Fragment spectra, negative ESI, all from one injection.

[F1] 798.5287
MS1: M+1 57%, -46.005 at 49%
255.234[31] [C16H31O2-]
279.232[20]
292.714[9]
305.249[100] [C20H33O2-]
306.259[9]
329.946[9]
392.317[9] [C24H42NO3-]
784.233[9]
798.531[30] [C43H77NO10P- (precursor)]
Assignment: Tentative composition C43H77NO10P-. Elutes at 10.2 min. Energy setting: 30.

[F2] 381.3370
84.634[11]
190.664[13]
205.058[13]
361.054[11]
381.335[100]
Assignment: The ion is C24H45O3-. A better scan would help confirm this. The spectrum may be mixed. Elutes at 10.2 min. Energy setting: 30.

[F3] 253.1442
62.261[17]
71.137[15]
105.977[16]
124.429[19]
140.351[16]
209.154[100] [C13H21O2- (CO2 lost)]
Assignment: The ion is C14H21O4-. A better scan would help confirm this. The spectrum may be mixed. Elutes at 10.2 min. Energy setting: 30.

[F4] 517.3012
59.014[100] [C2H3O2-]
97.066[55] [C6H9O-]
113.061[50] [C6H9O2-]
154.018[29]
269.823[29]
274.345[28]
353.077[31]
465.465[34]
Assignment: Tentative composition C26H45O10-. This ion alone may not settle the call. The spectrum may be mixed. Elutes at 10.2 min. Energy setting: 30.

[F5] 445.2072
59.014[100] [C2H3O2-]
63.031[15]
63.416[15]
64.793[16]
125.257[17]
303.559[18]
358.285[16]
Assignment: Tentative composition C21H33O10-. A better scan would help confirm this. The spectrum may be mixed. Elutes at 10.2 min. Energy setting: 30.

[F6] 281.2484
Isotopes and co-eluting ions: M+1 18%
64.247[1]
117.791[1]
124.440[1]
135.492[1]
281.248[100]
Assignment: Tentative composition C18H33O2-. A better scan would help confirm this. Elutes at 10.2 min. Energy setting: 30.

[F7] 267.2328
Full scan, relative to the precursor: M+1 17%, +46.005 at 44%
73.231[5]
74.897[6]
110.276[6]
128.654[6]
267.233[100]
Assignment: The ion is C17H31O2-. A better scan would help confirm this. Elutes at 10.2 min. Energy setting: 30.

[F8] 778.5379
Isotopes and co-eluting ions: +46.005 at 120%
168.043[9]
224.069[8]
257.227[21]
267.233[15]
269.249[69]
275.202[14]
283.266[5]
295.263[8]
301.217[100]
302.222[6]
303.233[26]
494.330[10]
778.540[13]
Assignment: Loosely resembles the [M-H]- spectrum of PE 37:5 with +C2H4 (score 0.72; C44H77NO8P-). Elutes at 10.2 min. Energy setting: 30.

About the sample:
Sample origin: Caenorhabditis elegans
Acquired on: Thermo Orbitrap ID-X Tribrid
Preparation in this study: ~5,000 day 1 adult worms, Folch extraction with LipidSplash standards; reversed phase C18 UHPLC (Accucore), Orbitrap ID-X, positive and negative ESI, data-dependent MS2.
Material: whole worms (day 1 adults)
Time: day 1 adult
Genotype: wild type
Method: negative mode lipidomics, C18
Medium: NGM plates with OP50, 51 mM NaCl
Project: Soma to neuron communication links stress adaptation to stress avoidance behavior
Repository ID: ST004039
